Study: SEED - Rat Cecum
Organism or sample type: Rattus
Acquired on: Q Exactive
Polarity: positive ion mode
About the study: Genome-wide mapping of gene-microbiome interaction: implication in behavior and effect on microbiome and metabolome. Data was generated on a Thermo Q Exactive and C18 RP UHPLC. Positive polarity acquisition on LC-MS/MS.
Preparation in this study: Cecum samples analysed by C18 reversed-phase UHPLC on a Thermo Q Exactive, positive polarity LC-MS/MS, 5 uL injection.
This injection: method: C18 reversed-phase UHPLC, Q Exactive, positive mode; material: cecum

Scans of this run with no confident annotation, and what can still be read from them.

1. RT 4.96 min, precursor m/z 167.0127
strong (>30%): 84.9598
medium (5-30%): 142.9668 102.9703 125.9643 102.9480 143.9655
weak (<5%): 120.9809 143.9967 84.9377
Likely inorganic or metal-containing ion. Confidence 0.80.

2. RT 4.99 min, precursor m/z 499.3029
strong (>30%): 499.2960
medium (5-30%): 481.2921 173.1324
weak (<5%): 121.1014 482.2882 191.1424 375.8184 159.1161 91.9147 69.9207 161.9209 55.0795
Tentative formulas, best first: C23H48O9P+ 0.71; C25H43N2O8+ 0.10; C28H44NaO6+ 0.08. Top candidate: [M+H]+ of C23H47O9P. If C23H48O9P+: main product ions: 481.2921 C23H46O8P+, 191.1424 C13H19O+, 173.1324 C13H17+, 159.1161 C12H15+, 121.1014 C9H13+. Losses from the precursor: H2O to 481.2921.

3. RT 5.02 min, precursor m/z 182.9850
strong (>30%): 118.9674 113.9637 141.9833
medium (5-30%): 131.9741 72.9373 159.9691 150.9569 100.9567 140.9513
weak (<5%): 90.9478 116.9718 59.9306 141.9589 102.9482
Likely inorganic or metal-containing ion. Confidence 0.80.

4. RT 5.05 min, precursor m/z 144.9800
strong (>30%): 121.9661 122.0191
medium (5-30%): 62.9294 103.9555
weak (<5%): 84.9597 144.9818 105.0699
Likely inorganic or metal-containing ion. Confidence 0.80.

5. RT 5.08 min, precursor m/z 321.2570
strong (>30%): 321.2574 [precursor]
medium (5-30%): 159.1169 [C12H15+] 211.1480 [C16H19+] 265.1947 [C20H25+] 95.0855 [C7H11+] 173.1325 [C13H17+] 225.1637 [C17H21+] 81.0700 [C6H9+]
weak (<5%): 145.1012 [C11H13+] 107.0855 [C8H11+] 149.1324 [C11H17+] 239.1796 [C18H23+] 105.0698 [C8H9+] 251.1792 [C19H23+]
Tentative composition C24H33+. A better scan would help confirm this. Confidence 0.74.

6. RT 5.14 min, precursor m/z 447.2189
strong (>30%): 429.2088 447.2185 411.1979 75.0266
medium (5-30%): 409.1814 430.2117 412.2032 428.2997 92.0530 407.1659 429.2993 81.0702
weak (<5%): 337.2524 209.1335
Losses from the precursor: H2O to 429.2088, 2 H2O to 411.1979. Small ions: 81.0702 C6H9+.

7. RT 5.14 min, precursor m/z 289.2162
strong (>30%): 289.2159 [precursor]
medium (5-30%): 242.2479 147.1165 [C11H15+] 95.0855 [C7H11+] 121.1010 [C9H13+] 109.1012 [C8H13+] 107.0855 [C8H11+] 149.1323 [C11H17+] 133.1010 [C10H13+] 175.1484 [C13H19+] 81.0702 [C6H9+] 161.1324 [C12H17+] 93.0698 [C7H9+] 105.0699 [C8H9+]
The ion is C19H29O2+. Confidence 1.00.

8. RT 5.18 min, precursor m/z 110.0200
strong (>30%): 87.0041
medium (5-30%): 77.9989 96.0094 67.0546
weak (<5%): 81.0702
Reads as magnesium adduct ion (MgC2H4N3O+). A better scan would help confirm this. Confidence 0.90.

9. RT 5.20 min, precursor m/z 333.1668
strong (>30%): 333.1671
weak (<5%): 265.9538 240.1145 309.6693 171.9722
Tentative composition C17H26NaO5+. A better scan would help confirm this.

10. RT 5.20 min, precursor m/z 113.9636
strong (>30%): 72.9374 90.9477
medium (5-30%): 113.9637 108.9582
Reads as iron adduct ion (FeC2H4NO+). Confidence 0.97.

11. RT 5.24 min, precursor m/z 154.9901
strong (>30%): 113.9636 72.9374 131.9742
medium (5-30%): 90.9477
Likely inorganic or metal-containing ion. Confidence 0.80.

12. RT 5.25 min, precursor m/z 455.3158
strong (>30%): 413.2659 414.2693 455.3150 [precursor]
medium (5-30%): 121.1012 [C9H13+] 177.1637 [C13H21+] 95.0855 [C7H11+] 185.1321 [C14H17+] 149.1327 [C11H17+] 187.1482 [C14H19+] 159.1167 [C12H15+] 173.1322 [C13H17+] 119.0855 [C9H11+] 233.1540 [C15H21O2+] 107.0855 [C8H11+]
The ion is C29H43O4+. A better scan would help confirm this. Confidence 0.97.

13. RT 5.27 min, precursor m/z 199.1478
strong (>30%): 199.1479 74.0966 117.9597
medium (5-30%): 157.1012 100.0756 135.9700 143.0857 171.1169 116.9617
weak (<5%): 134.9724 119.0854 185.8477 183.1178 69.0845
The ion is C15H19+. A better scan would help confirm this.

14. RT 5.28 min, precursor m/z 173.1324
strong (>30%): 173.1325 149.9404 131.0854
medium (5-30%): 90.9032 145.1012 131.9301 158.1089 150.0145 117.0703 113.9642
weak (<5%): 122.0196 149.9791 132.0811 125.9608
The ion is C13H17+.

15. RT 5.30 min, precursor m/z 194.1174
strong (>30%): 194.1175 [precursor] 135.0441 [C8H7O2+]
medium (5-30%): 111.9683 71.9521 58.0656 [C3H8N+] 129.9791 135.1165 [C10H15+] 112.9781 148.9772 130.9888 130.9662 112.9667
weak (<5%): 70.9420 107.0492 [C7H7O+]
Likely formula C11H16NO2 ([M]+, ion C11H16NO2+). Confidence 0.73.
Structure candidates for C11H16NO2 [M]+, most likely first: (4-carboxyphenyl)methyl-trimethylazanium, C[N+](C)(C)Cc1ccc(C(=O)O)cc1, p=0.53; not listed, p=0.47

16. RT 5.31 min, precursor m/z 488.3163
strong (>30%): 488.3166 [precursor]
medium (5-30%): 132.1015 [C6H14NO2+] 446.2095
weak (<5%): 86.0964 [C5H12N+] 447.2031 209.1091 81.0698 [C6H9+] 50.9799
Likely formula C27H47NO3S ([M+Na]+, ion C27H47NNaO3S+). Class: Steroids and steroid derivatives. This ion alone may not settle the call. Confidence 0.79.

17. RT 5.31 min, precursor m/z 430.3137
strong (>30%): 75.0265 [C3H7S+] 430.3134 [precursor] 92.0529 [C3H10NS+]
medium (5-30%): 175.1476 [C13H19+] 161.1330 [C12H17+] 107.0855 [C8H11+] 174.0953 [C8H16NOS+] 95.0854 [C7H11+] 135.1174 [C10H15+] 81.0697 [C6H9+] 139.0904 125.0960 [C8H13O+] 147.1163 [C11H15+] 109.1009 [C8H13+]
Likely formula C27H47NO3S ([M+H-2H2O]+, ion C27H44NOS+). A better scan would help confirm this. Confidence 0.76.
Structure candidates for C27H47NO3S [M+H-2H2O]+, most likely first: CSCCNC(=O)CCC(C)C1CCC2C3C(O)CC4CC(O)CCC4(C)C3CCC12C, p=0.17; CSCCNC(=O)CCC(C)C1CCC2C3CC(O)C4CC(O)CCC4(C)C3CCC12C (in silico), p=0.08; CSCCNC(=O)CCC(C)C1CCC2C3CCC4CC(O)CCC4(C)C3CC(O)C12C, p=0.03; not listed, p=0.72

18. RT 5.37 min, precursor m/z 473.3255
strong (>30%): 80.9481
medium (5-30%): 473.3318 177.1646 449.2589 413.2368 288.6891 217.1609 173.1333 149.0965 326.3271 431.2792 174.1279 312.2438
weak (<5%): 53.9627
Tentative composition C29H45O5+. A better scan would help confirm this. Much of the strong signal is not assigned to this ion.

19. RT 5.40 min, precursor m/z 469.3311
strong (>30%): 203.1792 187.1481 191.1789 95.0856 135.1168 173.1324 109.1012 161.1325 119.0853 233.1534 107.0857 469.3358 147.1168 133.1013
Tentative formulas, best first: C30H45O4+ 0.89. If C30H45O4+: fragments: 233.1534 C15H21O2+, 203.1792 C15H23+, 191.1789 C14H23+, 187.1481 C14H19+, 173.1324 C13H17+, 161.1325 C12H17+, 147.1168 C11H15+, 135.1168 C10H15+, 133.1013 C10H13+, 119.0853 C9H11+, 109.1012 C8H13+, 107.0857 C8H11+, 95.0856 C7H11+.

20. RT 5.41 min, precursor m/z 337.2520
strong (>30%): 337.2524 [precursor] 319.2419 [C24H31+]
medium (5-30%): 209.1325 [C16H17+] 255.1742 [C18H23O+] 227.1432 [C16H19O+] 309.2567 [C23H33+] 145.1012 [C11H13+] 237.1636 [C18H21+] 225.1639 [C17H21+] 95.0855 [C7H11+] 143.0855 [C11H11+] 199.1479 [C15H19+] 107.0855 [C8H11+] 293.2260 [C22H29+]
Tentative composition C24H33O+. A better scan would help confirm this. Confidence 0.89.

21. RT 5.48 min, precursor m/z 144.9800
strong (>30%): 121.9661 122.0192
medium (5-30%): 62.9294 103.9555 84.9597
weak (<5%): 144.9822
Likely inorganic or metal-containing ion. Confidence 0.80.

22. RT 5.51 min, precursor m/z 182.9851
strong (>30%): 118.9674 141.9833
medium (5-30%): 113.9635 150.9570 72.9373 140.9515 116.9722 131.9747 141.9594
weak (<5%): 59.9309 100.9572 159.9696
Likely inorganic or metal-containing ion. Confidence 0.80.

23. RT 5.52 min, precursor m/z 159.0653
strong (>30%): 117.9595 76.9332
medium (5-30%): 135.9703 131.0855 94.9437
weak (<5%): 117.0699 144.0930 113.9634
Likely inorganic or metal-containing ion. Confidence 0.80.

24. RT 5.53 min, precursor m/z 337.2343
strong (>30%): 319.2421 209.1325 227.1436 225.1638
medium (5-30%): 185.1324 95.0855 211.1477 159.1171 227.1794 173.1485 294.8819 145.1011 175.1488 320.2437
Small ions: 95.0855 C7H11+.

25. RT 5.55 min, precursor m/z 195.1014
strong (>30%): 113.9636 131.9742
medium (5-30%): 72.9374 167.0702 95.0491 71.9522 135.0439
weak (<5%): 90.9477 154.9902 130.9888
Likely formula C11H14O3 ([M+H]+, ion C11H15O3+). Much of the strong signal is not assigned to this ion.

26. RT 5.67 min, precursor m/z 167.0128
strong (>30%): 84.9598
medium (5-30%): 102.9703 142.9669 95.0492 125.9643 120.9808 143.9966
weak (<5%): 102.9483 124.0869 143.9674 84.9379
Likely inorganic or metal-containing ion. Confidence 0.80.

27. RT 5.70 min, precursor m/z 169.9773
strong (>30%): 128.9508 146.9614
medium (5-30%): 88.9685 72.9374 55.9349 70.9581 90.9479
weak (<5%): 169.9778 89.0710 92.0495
Likely inorganic or metal-containing ion. Confidence 0.80.

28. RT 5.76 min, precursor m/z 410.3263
strong (>30%): 357.2773 356.2665 238.2522 [C16H32N+] 95.0855 [C7H11+] 338.2555 175.1484 [C13H19+] 121.1012 [C9H13+] 119.0857 [C9H11+] 107.0858 [C8H11+]
medium (5-30%): 256.2636 [C16H34NO+] 147.1169 [C11H15+] 149.1326 [C11H17+] 109.1010 [C8H13+] 133.1011 [C10H13+]
The ion is C24H44NO4+. Confidence 1.00.

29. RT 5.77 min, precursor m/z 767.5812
strong (>30%): 357.2787 [C24H37O2+]
medium (5-30%): 358.2823 339.2685 [C24H35O+] 215.1796 [C16H23+] 135.1165 [C10H15+] 161.1325 [C12H17+] 81.0699 [C6H9+] 321.2578 [C24H33+] 95.0855 [C7H11+] 147.1167 [C11H15+] 149.1324 [C11H17+] 109.1011 [C8H13+] 275.1999 [C18H27O2+] 195.1378 [C12H19O2+]
[M+H]+ of C48H78O7; a weak lead is CC(CCC(=O)OC1CCC2(C)C(CCC3C2CC(O)C2(C)C(C(C)CCC(=O)O)CCC32)C1)C1CCC2C3CCC4CC(O)CCC4(C)C3CC(O)C12C or something close to it. Confidence 0.51.
